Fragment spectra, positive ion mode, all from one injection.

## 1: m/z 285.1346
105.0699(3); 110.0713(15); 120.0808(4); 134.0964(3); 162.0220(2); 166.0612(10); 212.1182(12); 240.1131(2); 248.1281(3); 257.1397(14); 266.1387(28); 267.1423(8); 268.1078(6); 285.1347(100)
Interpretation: Precursor loses NH3 to 268.1078, CO to 257.1397. Fragment formulas: 268.1078 C15H14N3O2+, 257.1397 C14H17N4O+, 212.1182 C13H14N3+, 166.0612 C7H8N3O2+, 120.0808 C8H10N+, 110.0713 C5H8N3+. Tentative composition C15H17N4O2+. Retention 44 s.
Candidates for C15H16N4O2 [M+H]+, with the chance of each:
CYCLO(-HIS-PHE), O=C1NC(Cc2cnc[nH]2)C(=O)NC1Cc1ccccc1 (34%)
not listed (66%)

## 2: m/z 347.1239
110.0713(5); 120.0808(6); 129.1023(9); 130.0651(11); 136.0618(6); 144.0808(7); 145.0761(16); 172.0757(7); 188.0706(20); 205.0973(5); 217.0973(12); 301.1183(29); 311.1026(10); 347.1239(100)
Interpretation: Precursor loses 2 H2O to 311.1026, CH2O2 to 301.1183. C17H19N2O6+; most likely C17H18N2O6 as [M+H]+. No structure assigned. Retention 108 s.

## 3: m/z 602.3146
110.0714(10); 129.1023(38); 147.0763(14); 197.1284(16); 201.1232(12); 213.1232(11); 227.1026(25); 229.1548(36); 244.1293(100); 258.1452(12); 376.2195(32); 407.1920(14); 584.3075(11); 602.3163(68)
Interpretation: Tentative composition C25H44N7O10+. Retention 113 s.

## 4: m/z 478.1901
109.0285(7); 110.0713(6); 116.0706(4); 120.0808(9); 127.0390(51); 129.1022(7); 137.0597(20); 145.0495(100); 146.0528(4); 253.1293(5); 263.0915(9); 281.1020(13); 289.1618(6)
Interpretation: Fragments: 145.0495 C6H9O4+, 137.0597 C8H9O2+, 127.0390 C6H7O3+. Tentatively O=C(Cc1ccccc1)OCC1OC(OC2OC(CO)C(O)C(O)C2O)C(O)C(O)C1O or a related isomer (C20H28O12, [M+NH4]+). Class: Organooxygen compounds. Retention 122 s.
Candidates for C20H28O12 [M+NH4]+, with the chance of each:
O=C(Cc1ccccc1)OCC1OC(OC2OC(CO)C(O)C(O)C2O)C(O)C(O)C1O (12%)
O=C(Cc1ccccc1)OCC1OC(OC2(CO)OC(CO)C(O)C2O)C(O)C(O)C1O (12%)
not listed (76%)

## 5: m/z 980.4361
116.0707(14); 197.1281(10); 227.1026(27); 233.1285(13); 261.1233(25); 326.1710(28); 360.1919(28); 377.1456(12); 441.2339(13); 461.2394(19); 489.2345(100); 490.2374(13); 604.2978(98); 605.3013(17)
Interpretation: By mass alone: 116.0707 C5H10NO2+. Retention 137 s.

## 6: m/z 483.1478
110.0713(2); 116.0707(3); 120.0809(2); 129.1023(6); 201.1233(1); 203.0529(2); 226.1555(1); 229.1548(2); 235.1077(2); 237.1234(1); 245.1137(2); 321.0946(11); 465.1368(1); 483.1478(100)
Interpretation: Precursor loses H2O to 465.1368, C6H10O5 to 321.0946. By mass alone: 120.0809 C8H10N+, 116.0707 C5H10NO2+. Commonly read as 120.0809 (phenylalanine immonium), though other structures fit. Retention 140 s.

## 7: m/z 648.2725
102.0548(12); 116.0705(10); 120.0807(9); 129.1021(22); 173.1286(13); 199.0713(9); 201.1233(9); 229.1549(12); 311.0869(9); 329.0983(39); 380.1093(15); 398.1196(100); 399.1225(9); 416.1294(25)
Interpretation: By mass alone: 120.0807 C8H10N+, 116.0705 C5H10NO2+, 102.0548 C4H8NO2+. Retention 146 s.

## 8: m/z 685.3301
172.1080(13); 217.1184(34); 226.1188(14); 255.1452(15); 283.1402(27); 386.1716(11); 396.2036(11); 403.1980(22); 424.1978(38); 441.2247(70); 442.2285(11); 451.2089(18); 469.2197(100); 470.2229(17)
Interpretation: No confident match or formula. Retention 156 s.

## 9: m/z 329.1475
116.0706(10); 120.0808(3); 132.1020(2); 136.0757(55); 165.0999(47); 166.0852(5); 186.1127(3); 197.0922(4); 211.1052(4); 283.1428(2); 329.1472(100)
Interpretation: Assigned ions: 165.0999 C7H14N2NaO+, 136.0757 C8H10NO+, 116.0706 C5H10NO2+. C16H22N2NaO4+; most likely C16H22N2O4 as [M+Na]+. No structure assigned. Class: Carboxylic acids and derivatives. Retention 166 s.

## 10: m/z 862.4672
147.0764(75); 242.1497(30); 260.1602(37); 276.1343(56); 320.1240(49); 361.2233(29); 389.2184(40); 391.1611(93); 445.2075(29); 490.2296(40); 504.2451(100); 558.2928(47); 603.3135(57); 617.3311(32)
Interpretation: By mass alone: 147.0764 C5H11N2O3+. Retention 231 s.

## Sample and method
Sample origin: Streptomyces sp.
Mass spectrometer: Q Exactive
Preparation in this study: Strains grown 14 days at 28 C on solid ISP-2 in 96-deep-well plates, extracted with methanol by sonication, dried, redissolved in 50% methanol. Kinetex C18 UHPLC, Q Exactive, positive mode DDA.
Time: 14 days
Medium: ISP-2 agar
Material: culture extract
Extract: methanol
Method: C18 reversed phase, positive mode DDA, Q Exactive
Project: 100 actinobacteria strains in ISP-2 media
Tags: Streptomyces, Natural Products, Actinobacteria
Repository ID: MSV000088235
